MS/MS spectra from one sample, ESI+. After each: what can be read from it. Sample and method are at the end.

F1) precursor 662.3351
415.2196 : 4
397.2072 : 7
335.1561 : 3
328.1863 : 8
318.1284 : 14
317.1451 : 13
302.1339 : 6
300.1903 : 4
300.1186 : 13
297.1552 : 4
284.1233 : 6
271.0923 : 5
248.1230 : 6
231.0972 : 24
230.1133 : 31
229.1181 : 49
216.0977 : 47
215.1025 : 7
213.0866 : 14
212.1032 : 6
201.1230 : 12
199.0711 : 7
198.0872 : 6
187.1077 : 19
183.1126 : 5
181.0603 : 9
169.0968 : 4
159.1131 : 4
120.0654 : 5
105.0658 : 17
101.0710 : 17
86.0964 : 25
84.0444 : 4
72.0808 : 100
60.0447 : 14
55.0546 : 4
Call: By mass alone: 105.0658 C3H9N2O2+, 101.0710 C4H9N2O+, 86.0964 C5H12N+, 72.0808 C4H10N+, 60.0447 C2H6NO+. Ranked ion formulas (unconfirmed): C27H48N7O12+ (100% of fragment height). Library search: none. RT = 155 s

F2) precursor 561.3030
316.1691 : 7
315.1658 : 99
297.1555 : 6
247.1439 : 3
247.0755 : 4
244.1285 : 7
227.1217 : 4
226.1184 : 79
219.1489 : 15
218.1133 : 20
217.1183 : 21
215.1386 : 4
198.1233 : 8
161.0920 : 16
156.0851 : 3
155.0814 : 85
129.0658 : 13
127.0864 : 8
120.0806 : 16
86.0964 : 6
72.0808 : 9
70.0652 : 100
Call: Likely formula C27H40N6O7 ([M+H]+, ion C27H41N6O7+). RT = 171 s.
Peaks: 70.0652: C4H8N+ | 72.0808: C4H10N+ | 86.0964: C5H12N+ | 120.0806: C8H10N+ | 127.0864: C6H11N2O+ | 129.0658: C5H9N2O2+ | 155.0814: C7H11N2O2+ | 161.0920: C6H13N2O3+ | 198.1233: C9H16N3O2+ | 217.1183: C9H17N2O4+ | 218.1133: C8H16N3O4+ | 219.1489: C13H19N2O+ | 226.1184: C10H16N3O3+ | 244.1285: C10H18N3O4+ | 247.0755: C17H11O2+ | 297.1555: C13H21N4O4+ | 315.1658: C13H23N4O5+

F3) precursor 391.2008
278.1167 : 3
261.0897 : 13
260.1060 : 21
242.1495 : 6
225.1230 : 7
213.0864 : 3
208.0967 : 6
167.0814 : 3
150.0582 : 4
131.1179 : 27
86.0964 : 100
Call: Tentatively Leu-Gln-Met, CSCCC(NC(=O)C(CCC(N)=O)NC(=O)C(N)CC(C)C)C(=O)O or a related isomer (C16H30N4O5S, [M+H]+). Class: Polypeptides. RT = 170 s.
Chance of each structure for C16H30N4O5S [M+H]+: Leu-Gln-Met, CSCCC(NC(=O)C(CCC(N)=O)NC(=O)C(N)CC(C)C)C(=O)O, p=18% | Ile-Gln-Met, CCC(C)C(N)C(=O)NC(CCC(N)=O)C(=O)NC(CCSC)C(=O)O, p=5% | none of these, p=77%
Peaks: 86.0964: C5H12N+ | 131.1179: C6H15N2O+ | 208.0967: C11H14NO3+ (C5H17N3O2S lost) | 225.1230: C11H17N2O3+ (C5H14N2O2S lost) | 242.1495: C11H20N3O3+ (C5H11NO2S lost) | 260.1060: C10H18N3O3S+ (C6H13NO2 lost) | 261.0897: C10H17N2O4S+ (C6H14N2O lost)

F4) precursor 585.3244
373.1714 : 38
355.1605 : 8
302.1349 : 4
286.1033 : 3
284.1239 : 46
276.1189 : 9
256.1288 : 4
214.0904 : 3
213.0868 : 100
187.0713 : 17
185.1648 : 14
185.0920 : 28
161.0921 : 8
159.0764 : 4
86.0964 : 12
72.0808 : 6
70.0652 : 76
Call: Likely formula C26H44N6O9 ([M+H]+, ion C26H45N6O9+). RT = 165 s.
Chance of each structure for C26H44N6O9 [M+H]+: CC(C)CC(NC(=O)C(CCC(N)=O)NC(=O)C1CCCN1C(=O)C(N)C(C)C)C(=O)NC(CCC(=O)O)C(=O)O, p=8% | CCC(C)C(NC(=O)C(NC(=O)C(CC(=O)O)NC(=O)C1CCCN1C(=O)C(N)CCC(N)=O)C(C)CC)C(=O)O (in silico), p=5% | CC(C)CC(NC(=O)CNC(=O)C(CCC(=O)O)NC(=O)C1CCCN1)C(=O)NC(CC(C)C)C(=O)NCC(=O)O, p=3% | none of these, p=84%
Peaks: 70.0652: C4H8N+ | 72.0808: C4H10N+ | 86.0964: C5H12N+ | 159.0764: C6H11N2O3+ | 161.0921: C6H13N2O3+ | 185.0920: C8H13N2O3+ | 185.1648: C10H21N2O+ | 187.0713: C7H11N2O4+ | 213.0868: C9H13N2O4+ | 276.1189: C10H18N3O6+ | 284.1239: C12H18N3O5+ | 355.1605: C15H23N4O6+ | 373.1714: C15H25N4O7+

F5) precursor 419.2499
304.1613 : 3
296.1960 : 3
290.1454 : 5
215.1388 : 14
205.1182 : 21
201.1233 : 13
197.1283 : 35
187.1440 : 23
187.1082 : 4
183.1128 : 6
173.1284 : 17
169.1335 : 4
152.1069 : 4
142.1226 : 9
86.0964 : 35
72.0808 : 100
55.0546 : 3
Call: Tentative composition C18H35N4O7+. RT = 156 s.
Peaks: 72.0808: C4H10N+ | 86.0964: C5H12N+ | 142.1226: C8H16NO+ | 152.1069: C9H14NO+ | 173.1284: C8H17N2O2+ | 183.1128: C9H15N2O2+ | 187.1440: C9H19N2O2+ | 197.1283: C10H17N2O2+ | 201.1233: C9H17N2O3+ | 205.1182: C8H17N2O4+ | 215.1388: C10H19N2O3+

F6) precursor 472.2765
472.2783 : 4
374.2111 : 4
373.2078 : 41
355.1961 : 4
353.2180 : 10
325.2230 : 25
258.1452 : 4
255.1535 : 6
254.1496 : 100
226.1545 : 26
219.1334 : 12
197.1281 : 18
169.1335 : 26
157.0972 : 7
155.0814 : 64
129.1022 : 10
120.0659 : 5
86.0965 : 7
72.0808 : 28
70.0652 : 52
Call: Tentative composition C21H38N5O7+. Another ion of the same compound would help confirm this. RT = 158 s.
Peaks: 70.0652: C4H8N+ | 72.0808: C4H10N+ | 86.0965: C5H12N+ | 120.0659: C4H10NO3+ | 129.1022: C6H13N2O+ | 155.0814: C7H11N2O2+ | 157.0972: C7H13N2O2+ | 169.1335: C9H17N2O+ | 197.1281: C10H17N2O2+ | 219.1334: C9H19N2O4+ | 226.1545: C11H20N3O2+ | 254.1496: C12H20N3O3+ | 353.2180: C17H29N4O4+ (C4H9NO3 lost) | 373.2078: C16H29N4O6+ (C5H9NO lost) | 472.2783: C21H38N5O7+ (precursor)

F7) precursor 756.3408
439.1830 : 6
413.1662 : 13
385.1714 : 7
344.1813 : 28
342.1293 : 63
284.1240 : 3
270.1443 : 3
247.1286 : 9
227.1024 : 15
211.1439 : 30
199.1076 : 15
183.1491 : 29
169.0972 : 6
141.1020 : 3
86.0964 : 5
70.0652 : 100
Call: By mass alone: 169.0972 C8H13N2O2+, 70.0652 C4H8N+. Formula: undetermined. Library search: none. RT = 163 s

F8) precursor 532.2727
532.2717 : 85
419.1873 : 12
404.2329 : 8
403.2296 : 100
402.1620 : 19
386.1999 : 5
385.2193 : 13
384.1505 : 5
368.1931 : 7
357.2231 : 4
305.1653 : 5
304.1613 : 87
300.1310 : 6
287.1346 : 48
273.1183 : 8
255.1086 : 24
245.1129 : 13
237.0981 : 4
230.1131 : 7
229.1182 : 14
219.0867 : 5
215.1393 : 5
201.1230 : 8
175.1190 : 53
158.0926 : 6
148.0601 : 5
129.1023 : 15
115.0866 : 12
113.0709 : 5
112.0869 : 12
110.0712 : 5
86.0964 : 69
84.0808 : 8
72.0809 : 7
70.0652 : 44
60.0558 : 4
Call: Tentative composition C21H38N7O9+. RT = 156 s.
Peaks: 70.0652: C4H8N+ | 72.0809: C4H10N+ | 84.0808: C5H10N+ | 86.0964: C5H12N+ | 110.0712: C5H8N3+ | 112.0869: C5H10N3+ | 113.0709: C5H9N2O+ | 115.0866: C5H11N2O+ | 129.1023: C6H13N2O+ | 148.0601: C5H10NO4+ | 158.0926: C6H12N3O2+ | 175.1190: C6H15N4O2+ | 201.1230: C9H17N2O3+ | 215.1393: C10H19N2O3+ | 229.1182: C10H17N2O4+ | 230.1131: C9H16N3O4+ | 237.0981: C10H13N4O3+ | 245.1129: C10H17N2O5+ | 255.1086: C10H15N4O4+ | 287.1346: C11H19N4O5+ | 300.1310: C11H18N5O5+ | 304.1613: C11H22N5O5+ | 357.2231: C14H33N2O8+ (C7H5N5O lost) | 368.1931: C16H26N5O5+ (C5H12N2O4 lost) | 384.1505: C15H22N5O7+ (C6H16N2O2 lost) | 385.2193: C16H29N6O5+ (C5H9NO4 lost) | 386.1999: C11H28N7O8+ (C10H10O lost) | 402.1620: C15H24N5O8+ (C6H14N2O lost) | 403.2296: C16H31N6O6+ (C5H7NO3 lost) | 419.1873: C15H27N6O8+ (C6H11NO lost) | 532.2717: C21H38N7O9+ (precursor)

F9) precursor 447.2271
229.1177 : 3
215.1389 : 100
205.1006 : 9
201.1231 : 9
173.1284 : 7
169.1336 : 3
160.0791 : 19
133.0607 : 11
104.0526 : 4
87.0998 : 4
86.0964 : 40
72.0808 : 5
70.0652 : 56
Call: Tentative composition C19H35N4O6S+. RT = 166 s.
Chance of each structure for C19H34N4O6S [M+H]+: CSCCC(N)C(=O)NC(C(=O)N1CCCC1C(=O)NC(C(=O)O)C(C)C)C(C)O (in silico), p=8% | CSCCC(NC(=O)C(N)C(C)O)C(=O)N1CCCC1C(=O)NC(C(=O)O)C(C)C (in silico), p=7% | none of these, p=85%
Peaks: 70.0652: C4H8N+ | 72.0808: C4H10N+ | 86.0964: C5H12N+ | 133.0607: C4H9N2O3+ | 160.0791: C7H14NOS+ | 173.1284: C8H17N2O2+ | 201.1231: C9H17N2O3+ | 215.1389: C10H19N2O3+

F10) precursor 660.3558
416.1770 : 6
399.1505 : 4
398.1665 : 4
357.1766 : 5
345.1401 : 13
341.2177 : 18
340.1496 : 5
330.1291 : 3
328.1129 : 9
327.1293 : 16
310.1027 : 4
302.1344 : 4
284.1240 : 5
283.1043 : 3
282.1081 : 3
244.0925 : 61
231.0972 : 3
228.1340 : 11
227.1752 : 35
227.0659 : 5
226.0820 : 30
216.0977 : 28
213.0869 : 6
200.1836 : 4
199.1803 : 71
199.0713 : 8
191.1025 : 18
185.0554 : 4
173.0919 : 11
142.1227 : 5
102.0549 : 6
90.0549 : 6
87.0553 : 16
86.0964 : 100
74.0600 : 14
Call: By mass alone: 173.0919 C7H13N2O3+, 142.1227 C8H16NO+, 102.0549 C4H8NO2+, 90.0549 C3H8NO2+, 87.0553 C3H7N2O+, 86.0964 C5H12N+, 74.0600 C3H8NO+. Formula: undetermined. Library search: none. RT = 159 s

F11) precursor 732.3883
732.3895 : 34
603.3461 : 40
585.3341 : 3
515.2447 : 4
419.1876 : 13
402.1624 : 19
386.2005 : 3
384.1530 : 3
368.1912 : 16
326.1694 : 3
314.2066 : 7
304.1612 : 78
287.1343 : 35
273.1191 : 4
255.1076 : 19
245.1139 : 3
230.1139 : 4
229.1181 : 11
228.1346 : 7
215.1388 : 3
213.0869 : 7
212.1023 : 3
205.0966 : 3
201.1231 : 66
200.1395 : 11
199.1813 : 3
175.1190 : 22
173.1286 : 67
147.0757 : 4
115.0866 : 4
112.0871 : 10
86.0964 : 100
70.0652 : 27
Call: Neutral losses: C5H7NO3 to 603.3461. By mass alone: 173.1286 C8H17N2O2+, 112.0871 C5H10N3+, 86.0964 C5H12N+, 70.0652 C4H8N+. Ranked ion formulas (unconfirmed): C29H58N5O16+ (100% of fragment height). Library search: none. RT = 156 s

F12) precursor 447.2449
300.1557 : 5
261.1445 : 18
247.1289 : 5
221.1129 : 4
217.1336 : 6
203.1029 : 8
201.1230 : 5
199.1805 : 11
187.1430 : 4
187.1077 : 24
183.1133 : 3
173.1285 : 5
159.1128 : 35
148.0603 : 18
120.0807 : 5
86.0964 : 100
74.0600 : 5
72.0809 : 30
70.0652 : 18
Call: Likely formula C19H34N4O8 ([M+H]+, ion C19H35N4O8+). Class: Polypeptides. This scan alone may not settle the call. RT = 160 s.
Peaks: 70.0652: C4H8N+ | 72.0809: C4H10N+ | 74.0600: C3H8NO+ | 86.0964: C5H12N+ | 120.0807: C8H10N+ | 148.0603: C5H10NO4+ | 159.1128: C7H15N2O2+ | 173.1285: C8H17N2O2+ | 187.1077: C8H15N2O3+ | 199.1805: C11H23N2O+ | 201.1230: C9H17N2O3+ | 203.1029: C8H15N2O4+ | 217.1336: C13H17N2O+ | 247.1289: C10H19N2O5+ | 261.1445: C11H21N2O5+ (C8H14N2O3 lost) | 300.1557: C13H22N3O5+ (C6H13NO3 lost)

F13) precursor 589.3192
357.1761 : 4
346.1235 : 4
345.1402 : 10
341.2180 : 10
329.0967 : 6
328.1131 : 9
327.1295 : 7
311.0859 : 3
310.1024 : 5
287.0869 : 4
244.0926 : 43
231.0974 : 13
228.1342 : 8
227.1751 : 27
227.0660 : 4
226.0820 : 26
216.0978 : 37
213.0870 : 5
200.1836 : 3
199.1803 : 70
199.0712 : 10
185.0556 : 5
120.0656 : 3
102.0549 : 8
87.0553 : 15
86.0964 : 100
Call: Likely formula C25H44N6O10 ([M+H]+, ion C25H45N6O10+). RT = 155 s.
Peaks: 86.0964: C5H12N+ | 87.0553: C3H7N2O+ | 102.0549: C4H8NO2+ | 185.0556: C7H9N2O4+ | 199.0712: C8H11N2O4+ | 199.1803: C11H23N2O+ | 213.0870: C9H13N2O4+ | 216.0978: C8H14N3O4+ | 226.0820: C9H12N3O4+ | 227.1751: C12H23N2O2+ | 228.1342: C10H18N3O3+ | 231.0974: C9H15N2O5+ | 244.0926: C9H14N3O5+ | 310.1024: C13H16N3O6+ | 327.1295: C13H19N4O6+ | 328.1131: C13H18N3O7+ | 341.2180: C16H29N4O4+ | 345.1402: C13H21N4O7+

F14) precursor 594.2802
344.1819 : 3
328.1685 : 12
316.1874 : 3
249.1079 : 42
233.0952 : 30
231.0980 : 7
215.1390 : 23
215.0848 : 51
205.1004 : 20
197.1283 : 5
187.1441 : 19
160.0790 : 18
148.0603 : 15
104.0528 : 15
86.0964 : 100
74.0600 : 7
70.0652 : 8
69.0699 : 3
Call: By mass alone: 148.0603 C5H10NO4+, 86.0964 C5H12N+, 74.0600 C3H8NO+, 70.0652 C4H8N+. Formula: undetermined. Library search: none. RT = 169 s

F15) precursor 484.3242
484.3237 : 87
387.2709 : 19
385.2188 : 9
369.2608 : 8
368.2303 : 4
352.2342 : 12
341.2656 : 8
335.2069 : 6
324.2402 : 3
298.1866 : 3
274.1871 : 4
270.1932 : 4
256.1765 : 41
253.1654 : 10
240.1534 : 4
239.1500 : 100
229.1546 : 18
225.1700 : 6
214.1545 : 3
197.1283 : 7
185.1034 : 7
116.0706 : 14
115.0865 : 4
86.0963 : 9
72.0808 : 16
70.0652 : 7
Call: Tentative composition C22H42N7O5+. RT = 171 s.
Chance of each structure for C22H41N7O5 [M+H]+: CCC(C)C(NC(=O)C(CCCNC(=N)N)NC(=O)C(N)C(C)C)C(=O)N1CCCC1C(=O)O (in silico), p=5% | CC(C)CC(NC(=O)C(CCCNC(=N)N)NC(=O)C(N)C(C)C)C(=O)N1CCCC1C(=O)O (in silico), p=3% | CCCC(NC(=O)C(N)CCCNC(=N)N)C(=O)NC(CC(C)C)C(=O)N1CCCC1C(=O)O (in silico), p=3% | none of these, p=89%
Peaks: 70.0652: C4H8N+ | 72.0808: C4H10N+ | 86.0963: C5H12N+ | 116.0706: C5H10NO2+ | 185.1034: C7H13N4O2+ | 197.1283: C10H17N2O2+ | 225.1700: C11H21N4O+ | 229.1546: C11H21N2O3+ | 239.1500: C11H19N4O2+ | 253.1654: C12H21N4O2+ | 256.1765: C11H22N5O2+ | 274.1871: C11H24N5O3+ | 335.2069: C17H27N4O3+ (C5H15N3O2 lost) | 341.2656: C16H33N6O2+ (C6H9NO3 lost) | 352.2342: C17H30N5O3+ (C5H12N2O2 lost) | 369.2608: C17H33N6O3+ (C5H9NO2 lost) | 385.2188: C16H29N6O5+ (C6H13N lost) | 387.2709: C17H35N6O4+ (C5H7NO lost) | 484.3237: C22H42N7O5+ (precursor)

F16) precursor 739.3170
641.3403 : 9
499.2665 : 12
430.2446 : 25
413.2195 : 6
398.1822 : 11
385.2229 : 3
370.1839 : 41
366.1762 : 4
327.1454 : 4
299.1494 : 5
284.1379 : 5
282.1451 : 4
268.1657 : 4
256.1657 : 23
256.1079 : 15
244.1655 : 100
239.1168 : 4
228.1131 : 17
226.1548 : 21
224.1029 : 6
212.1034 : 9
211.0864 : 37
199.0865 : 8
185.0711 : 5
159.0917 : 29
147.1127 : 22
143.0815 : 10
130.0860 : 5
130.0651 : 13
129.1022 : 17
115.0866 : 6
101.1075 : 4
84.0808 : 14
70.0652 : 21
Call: By mass alone: 159.0917 C10H11N2+, 147.1127 C6H15N2O2+, 143.0815 C6H11N2O2+, 130.0860 C6H12NO2+, 130.0651 C9H8N+, 129.1022 C6H13N2O+, 115.0866 C5H11N2O+, 84.0808 C5H10N+, 70.0652 C4H8N+. Formula: undetermined. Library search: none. RT = 167 s

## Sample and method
Species named by the depositors: Mammalia
Mass spectrometer: Q Exactive
Extract: 50% methanol
Method: LC-MS/MS, Q Exactive, DDA
Material: in vitro digested food
Project: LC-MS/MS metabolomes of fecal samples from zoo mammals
Keywords: Feces
